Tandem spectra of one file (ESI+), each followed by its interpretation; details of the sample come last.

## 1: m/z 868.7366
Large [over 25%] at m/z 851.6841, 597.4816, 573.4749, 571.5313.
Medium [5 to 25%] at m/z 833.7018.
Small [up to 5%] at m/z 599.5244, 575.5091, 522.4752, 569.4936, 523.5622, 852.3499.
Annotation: Composition C55H98NO6+; not identified further. Some main peaks are unassigned, so the spectrum may be mixed. Eluted at 1574 s.

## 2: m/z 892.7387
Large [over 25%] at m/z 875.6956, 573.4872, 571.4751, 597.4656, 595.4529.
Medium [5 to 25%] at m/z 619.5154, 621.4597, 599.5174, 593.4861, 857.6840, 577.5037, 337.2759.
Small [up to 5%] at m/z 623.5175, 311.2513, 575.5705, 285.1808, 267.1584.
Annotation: Composition C57H98NO6+; not identified further. Eluted at 1567 s.

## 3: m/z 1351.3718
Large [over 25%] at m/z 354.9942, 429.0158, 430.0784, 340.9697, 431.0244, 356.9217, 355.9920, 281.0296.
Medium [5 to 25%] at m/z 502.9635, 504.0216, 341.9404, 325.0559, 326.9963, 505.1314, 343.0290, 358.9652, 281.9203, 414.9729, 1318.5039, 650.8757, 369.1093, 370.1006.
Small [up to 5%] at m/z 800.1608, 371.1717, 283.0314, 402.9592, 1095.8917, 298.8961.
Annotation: Reads as siloxane background ion. A better scan would help confirm this. (p = 0.93). Eluted at 1581 s.

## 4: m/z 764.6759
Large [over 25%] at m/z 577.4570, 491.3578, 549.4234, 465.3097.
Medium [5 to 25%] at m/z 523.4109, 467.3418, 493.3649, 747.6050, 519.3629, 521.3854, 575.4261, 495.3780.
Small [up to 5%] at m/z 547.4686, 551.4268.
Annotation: Tentative composition C47H90NO6+. Some main peaks are unassigned, so the spectrum may be mixed. Eluted at 1575 s.

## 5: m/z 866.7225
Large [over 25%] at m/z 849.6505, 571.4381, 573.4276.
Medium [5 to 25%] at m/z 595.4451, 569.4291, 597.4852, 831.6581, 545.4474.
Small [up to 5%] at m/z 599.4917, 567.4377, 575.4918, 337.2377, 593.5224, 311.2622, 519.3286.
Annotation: Composition C55H96NO6+; not identified further. A better scan would help confirm this. Some main peaks are unassigned, so the spectrum may be mixed. Eluted at 1555 s.

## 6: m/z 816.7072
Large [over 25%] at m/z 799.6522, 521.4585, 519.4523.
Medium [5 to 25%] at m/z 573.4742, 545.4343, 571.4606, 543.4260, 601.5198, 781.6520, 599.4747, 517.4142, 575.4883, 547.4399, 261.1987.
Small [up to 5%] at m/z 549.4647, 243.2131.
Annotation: Tentative composition C51H94NO6+. Eluted at 1577 s.

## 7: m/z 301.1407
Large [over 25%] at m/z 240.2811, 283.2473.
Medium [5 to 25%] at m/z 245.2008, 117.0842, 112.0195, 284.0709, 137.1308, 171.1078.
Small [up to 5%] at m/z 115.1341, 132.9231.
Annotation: Tentative composition C16H22NaO4+. A better scan would help confirm this. Some main peaks are unassigned, so the spectrum may be mixed. Eluted at 1577 s.

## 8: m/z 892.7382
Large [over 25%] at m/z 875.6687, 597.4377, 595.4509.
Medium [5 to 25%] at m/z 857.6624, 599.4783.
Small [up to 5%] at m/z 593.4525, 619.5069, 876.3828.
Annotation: Composition C57H98NO6+; not identified further. A better scan would help confirm this. Some main peaks are unassigned, so the spectrum may be mixed. Eluted at 1555 s.

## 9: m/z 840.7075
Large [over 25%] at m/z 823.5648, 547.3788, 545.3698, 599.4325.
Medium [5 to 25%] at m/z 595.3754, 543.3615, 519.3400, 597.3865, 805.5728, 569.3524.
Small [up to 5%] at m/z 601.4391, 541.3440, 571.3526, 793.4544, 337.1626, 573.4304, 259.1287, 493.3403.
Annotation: Tentative composition C53H94NO6+. A better scan would help confirm this. Some main peaks are unassigned, so the spectrum may be mixed. Eluted at 1552 s.

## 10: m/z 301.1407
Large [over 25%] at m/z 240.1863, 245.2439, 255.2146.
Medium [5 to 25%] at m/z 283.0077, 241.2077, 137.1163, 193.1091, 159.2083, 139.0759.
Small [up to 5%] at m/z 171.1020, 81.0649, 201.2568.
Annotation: Tentative composition C16H22NaO4+. A better scan would help confirm this. Some main peaks are unassigned, so the spectrum may be mixed. Eluted at 1567 s.

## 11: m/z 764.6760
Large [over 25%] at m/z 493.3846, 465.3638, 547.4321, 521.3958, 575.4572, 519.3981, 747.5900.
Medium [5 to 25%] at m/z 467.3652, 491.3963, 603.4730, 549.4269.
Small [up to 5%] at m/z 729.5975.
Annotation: Tentative composition C47H90NO6+. Some main peaks are unassigned, so the spectrum may be mixed. Eluted at 1556 s.

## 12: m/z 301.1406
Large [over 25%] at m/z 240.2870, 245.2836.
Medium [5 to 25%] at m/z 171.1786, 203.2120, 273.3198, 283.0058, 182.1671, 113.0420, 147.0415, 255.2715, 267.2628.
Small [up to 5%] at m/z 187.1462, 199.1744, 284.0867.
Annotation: Tentative composition C16H22NaO4+. A better scan would help confirm this. Some main peaks are unassigned, so the spectrum may be mixed. Eluted at 1586 s.

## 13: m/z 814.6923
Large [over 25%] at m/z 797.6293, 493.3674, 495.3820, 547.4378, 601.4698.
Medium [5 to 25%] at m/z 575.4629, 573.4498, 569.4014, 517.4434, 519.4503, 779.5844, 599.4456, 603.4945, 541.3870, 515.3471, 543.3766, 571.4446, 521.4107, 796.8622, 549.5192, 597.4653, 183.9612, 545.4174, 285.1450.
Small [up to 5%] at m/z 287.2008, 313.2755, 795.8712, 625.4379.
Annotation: Tentative composition C51H92NO6+. Some main peaks are unassigned, so the spectrum may be mixed. Eluted at 1558 s.

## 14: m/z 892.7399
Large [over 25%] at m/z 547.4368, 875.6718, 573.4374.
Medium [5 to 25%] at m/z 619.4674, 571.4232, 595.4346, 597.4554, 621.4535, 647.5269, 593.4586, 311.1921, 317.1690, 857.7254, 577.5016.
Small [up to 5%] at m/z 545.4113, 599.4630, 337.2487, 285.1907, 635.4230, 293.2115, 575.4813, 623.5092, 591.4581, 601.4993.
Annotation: Tentative composition C57H98NO6+. (p = 0.63). Eluted at 1577 s.
Fragment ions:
547.4368 = C34H59O5+
571.4232 = C35H57NO5+•
573.4374 = C35H59NO5+•
593.4586 = C39H61O4+
595.4346 = C38H59O5+
621.4535 = C40H61O5+
647.5269 = C40H71O6+

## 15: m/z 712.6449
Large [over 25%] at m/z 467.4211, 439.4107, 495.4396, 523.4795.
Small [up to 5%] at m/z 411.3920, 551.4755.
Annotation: Tentative composition C43H86NO6+. A better scan would help confirm this. Eluted at 1552 s.

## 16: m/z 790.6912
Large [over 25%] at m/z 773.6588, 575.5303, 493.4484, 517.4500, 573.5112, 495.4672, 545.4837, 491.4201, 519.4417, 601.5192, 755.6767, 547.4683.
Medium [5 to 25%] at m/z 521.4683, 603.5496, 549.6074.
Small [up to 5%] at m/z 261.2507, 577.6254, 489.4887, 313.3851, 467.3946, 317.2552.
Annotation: Tentative composition C49H92NO6+. (p = 0.83). Eluted at 1569 s.
Fragment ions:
517.4500 = C33H59NO3+•
519.4417 = C33H59O4+
573.5112 = C34H69O6+
601.5192 = C39H69O4+ (C10H23NO2 lost)
755.6767 = C49H89NO4+•

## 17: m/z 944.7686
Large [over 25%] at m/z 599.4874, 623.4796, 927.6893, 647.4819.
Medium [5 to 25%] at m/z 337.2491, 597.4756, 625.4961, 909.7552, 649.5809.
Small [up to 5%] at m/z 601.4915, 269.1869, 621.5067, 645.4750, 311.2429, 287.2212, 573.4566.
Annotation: Tentative composition C61H102NO6+. Some main peaks are unassigned, so the spectrum may be mixed. Eluted at 1585 s.

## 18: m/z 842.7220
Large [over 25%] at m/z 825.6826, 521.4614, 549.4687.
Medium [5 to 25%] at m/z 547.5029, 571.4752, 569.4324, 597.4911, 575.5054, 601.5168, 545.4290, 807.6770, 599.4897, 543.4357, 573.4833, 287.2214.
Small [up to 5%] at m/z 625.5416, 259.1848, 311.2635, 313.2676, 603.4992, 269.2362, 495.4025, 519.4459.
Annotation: Composition C53H96NO6+; not identified further. Eluted at 1588 s.

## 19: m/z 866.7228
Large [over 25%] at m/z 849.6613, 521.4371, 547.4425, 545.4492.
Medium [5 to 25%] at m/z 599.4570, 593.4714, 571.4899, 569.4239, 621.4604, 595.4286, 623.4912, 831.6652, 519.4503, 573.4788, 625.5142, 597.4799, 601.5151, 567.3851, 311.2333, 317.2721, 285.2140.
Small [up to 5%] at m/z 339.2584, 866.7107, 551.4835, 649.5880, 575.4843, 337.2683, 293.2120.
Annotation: Tentative composition C55H96NO6+. Eluted at 1572 s.

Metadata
Acquired on: LTQ Velos ETD
Study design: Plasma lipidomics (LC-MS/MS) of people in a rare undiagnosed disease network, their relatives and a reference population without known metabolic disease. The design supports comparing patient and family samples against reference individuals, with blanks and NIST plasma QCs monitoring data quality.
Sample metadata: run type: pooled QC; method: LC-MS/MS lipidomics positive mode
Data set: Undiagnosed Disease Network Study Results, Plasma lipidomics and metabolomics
